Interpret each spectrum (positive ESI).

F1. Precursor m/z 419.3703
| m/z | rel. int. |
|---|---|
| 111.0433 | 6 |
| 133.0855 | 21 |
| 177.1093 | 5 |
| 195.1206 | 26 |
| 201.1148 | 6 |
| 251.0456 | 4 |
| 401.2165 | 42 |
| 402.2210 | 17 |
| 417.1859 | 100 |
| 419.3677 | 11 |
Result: Best ion formula, uncertain: C24H51O5+. A better scan would help confirm this. Some main peaks are unassigned, so the spectrum may be mixed. Retention time: 8.0 min.

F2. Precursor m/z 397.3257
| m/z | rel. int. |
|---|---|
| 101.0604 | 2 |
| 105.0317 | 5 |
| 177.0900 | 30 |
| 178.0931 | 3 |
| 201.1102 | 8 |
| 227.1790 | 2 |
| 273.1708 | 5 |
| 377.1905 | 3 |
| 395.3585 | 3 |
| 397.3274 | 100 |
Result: Ion formula C22H46NaO4+; adduct and structure open. Another ion of the same compound would help confirm this. Retention time: 8.1 min.

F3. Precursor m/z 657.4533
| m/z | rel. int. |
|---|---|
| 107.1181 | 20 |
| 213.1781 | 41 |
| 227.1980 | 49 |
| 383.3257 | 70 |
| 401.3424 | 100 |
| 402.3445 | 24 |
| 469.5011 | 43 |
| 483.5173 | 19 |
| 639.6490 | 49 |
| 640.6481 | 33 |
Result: Best ion formula, uncertain: C36H65O10+. A better scan would help confirm this. Some main peaks are unassigned, so the spectrum may be mixed. Retention time: 8.1 min.

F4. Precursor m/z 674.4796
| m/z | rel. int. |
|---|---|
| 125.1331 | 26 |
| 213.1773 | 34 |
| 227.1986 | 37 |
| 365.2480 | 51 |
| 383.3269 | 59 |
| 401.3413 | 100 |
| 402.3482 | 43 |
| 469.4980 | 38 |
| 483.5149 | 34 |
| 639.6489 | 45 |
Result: Ion formula C36H68NO10+; adduct and structure open. A better scan would help confirm this. Retention time: 8.1 min.

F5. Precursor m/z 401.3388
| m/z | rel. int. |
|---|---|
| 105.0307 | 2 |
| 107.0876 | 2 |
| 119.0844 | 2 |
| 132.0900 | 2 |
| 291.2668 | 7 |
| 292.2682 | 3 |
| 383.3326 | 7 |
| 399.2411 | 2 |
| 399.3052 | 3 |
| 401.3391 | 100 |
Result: Best ion formula, uncertain: C27H45O2+. Retention time: 8.2 min.

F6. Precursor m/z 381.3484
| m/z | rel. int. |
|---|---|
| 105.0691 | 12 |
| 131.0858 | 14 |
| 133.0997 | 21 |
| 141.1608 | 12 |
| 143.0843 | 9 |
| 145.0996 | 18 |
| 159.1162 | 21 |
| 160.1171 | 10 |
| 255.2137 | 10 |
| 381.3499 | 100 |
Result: Best ion formula, uncertain: C28H45+. A better scan would help confirm this. Confidence 0.75. Retention time: 8.2 min.
Fragment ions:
  381.3499: C28H45+ (precursor)
  159.1162: C12H15+
  145.0996: C11H13+
  143.0843: C11H11+
  133.0997: C10H13+
  131.0858: C10H11+
  105.0691: C8H9+

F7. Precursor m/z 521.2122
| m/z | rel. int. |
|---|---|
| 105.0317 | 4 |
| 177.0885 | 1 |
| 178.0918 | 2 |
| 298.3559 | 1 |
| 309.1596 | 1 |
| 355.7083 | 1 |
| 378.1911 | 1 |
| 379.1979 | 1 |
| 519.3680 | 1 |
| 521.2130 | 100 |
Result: Ion formula C28H34NaO8+; adduct and structure open. Another ion of the same compound would help confirm this. Retention time: 8.2 min.

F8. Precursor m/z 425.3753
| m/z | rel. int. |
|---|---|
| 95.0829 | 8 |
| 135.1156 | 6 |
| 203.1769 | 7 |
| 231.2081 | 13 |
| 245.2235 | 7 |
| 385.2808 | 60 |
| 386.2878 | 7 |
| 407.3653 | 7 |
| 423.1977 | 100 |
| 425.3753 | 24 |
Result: Best ion formula, uncertain: C30H49O+. A better scan would help confirm this. Some main peaks are unassigned, so the spectrum may be mixed. Retention time: 8.2 min.

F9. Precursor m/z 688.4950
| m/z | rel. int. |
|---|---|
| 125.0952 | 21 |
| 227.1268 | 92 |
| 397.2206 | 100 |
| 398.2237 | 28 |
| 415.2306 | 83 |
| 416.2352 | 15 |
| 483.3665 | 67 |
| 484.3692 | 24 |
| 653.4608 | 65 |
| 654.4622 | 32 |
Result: Ion formula C37H70NO10+; adduct and structure open. Class: Glycerolipids. Confidence 0.96. Retention time: 8.3 min.
Fragment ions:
  653.4608: C37H65O9+ (H2O + NH3 lost)
  483.3665: C28H51O6+
  415.2306: C21H35O8+
  227.1268: C12H19O4+
  125.0952: C8H13O+

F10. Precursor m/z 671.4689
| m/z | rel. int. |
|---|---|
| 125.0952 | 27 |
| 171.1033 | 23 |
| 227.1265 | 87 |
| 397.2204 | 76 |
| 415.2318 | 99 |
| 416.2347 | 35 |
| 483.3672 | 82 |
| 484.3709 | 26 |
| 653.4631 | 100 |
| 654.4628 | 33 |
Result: Best ion formula, uncertain: C37H67O10+. Retention time: 8.3 min.
Fragment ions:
  653.4631: C37H65O9+ (H2O lost)
  483.3672: C28H51O6+ (C9H16O4 lost)
  415.2318: C21H35O8+
  397.2204: C21H33O7+
  227.1265: C12H19O4+
  125.0952: C8H13O+

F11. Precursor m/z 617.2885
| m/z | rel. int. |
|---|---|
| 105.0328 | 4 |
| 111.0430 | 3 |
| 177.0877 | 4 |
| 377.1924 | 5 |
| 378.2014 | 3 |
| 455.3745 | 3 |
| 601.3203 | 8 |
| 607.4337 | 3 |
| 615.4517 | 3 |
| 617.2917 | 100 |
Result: Best ion formula, uncertain: C31H46NaO11+. Another ion of the same compound would help confirm this. Retention time: 8.3 min.

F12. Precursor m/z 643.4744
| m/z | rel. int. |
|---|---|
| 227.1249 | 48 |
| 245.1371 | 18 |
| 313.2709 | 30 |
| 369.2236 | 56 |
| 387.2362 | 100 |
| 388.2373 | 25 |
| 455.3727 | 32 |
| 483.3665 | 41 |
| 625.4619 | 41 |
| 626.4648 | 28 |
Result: Best ion formula, uncertain: C36H67O9+. Retention time: 8.3 min.
Fragment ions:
  625.4619: C36H65O8+ (H2O lost)
  483.3665: C28H51O6+ (C8H16O3 lost)
  455.3727: C27H51O5+ (C9H16O4 lost)
  387.2362: C20H35O7+
  369.2236: C20H33O6+
  313.2709: C19H37O3+
  245.1371: C12H21O5+
  227.1249: C12H19O4+

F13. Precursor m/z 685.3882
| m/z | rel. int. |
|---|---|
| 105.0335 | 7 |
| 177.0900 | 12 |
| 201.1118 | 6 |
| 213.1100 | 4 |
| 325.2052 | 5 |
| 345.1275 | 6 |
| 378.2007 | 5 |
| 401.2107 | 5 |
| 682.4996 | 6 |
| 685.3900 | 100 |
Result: Ion C37H58NaO10+, likely [M+Na]+ of C37H58O10; structure open. Another ion of the same compound would help confirm this. Confidence 0.79. Retention time: 8.3 min.
Fragment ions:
  685.3900: C37H58NaO10+ (precursor)
  201.1118: C10H17O4+
  177.0900: C11H13O2+
  105.0335: C7H5O+

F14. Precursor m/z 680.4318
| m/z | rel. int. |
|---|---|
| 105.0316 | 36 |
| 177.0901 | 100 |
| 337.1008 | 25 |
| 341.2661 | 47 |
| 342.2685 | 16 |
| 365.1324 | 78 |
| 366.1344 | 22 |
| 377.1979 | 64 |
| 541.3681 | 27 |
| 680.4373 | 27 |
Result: Ion C37H62NO10+, likely [M+NH4]+ of C37H58O10; structure open. Confidence 0.80. Retention time: 8.3 min.
Fragment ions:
  680.4373: C37H62NO10+ (precursor)
  541.3681: C30H53O8+ (C7H9NO2 lost)
  377.1979: C21H29O6+
  341.2661: C20H37O4+
  177.0901: C11H13O2+
  105.0316: C7H5O+

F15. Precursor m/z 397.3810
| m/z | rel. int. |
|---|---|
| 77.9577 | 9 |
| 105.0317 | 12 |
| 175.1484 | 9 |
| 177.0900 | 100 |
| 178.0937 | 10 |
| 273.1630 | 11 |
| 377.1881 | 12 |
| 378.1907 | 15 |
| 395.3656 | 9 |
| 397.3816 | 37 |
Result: Best ion formula, uncertain: C29H49+. A better scan would help confirm this. Some main peaks are unassigned, so the spectrum may be mixed. Retention time: 8.4 min.

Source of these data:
Organism or sample type: Homo sapiens
Instrument: maXis
Study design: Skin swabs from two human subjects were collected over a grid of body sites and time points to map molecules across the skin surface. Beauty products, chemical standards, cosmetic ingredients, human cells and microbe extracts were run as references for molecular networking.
Material: skin swab
Data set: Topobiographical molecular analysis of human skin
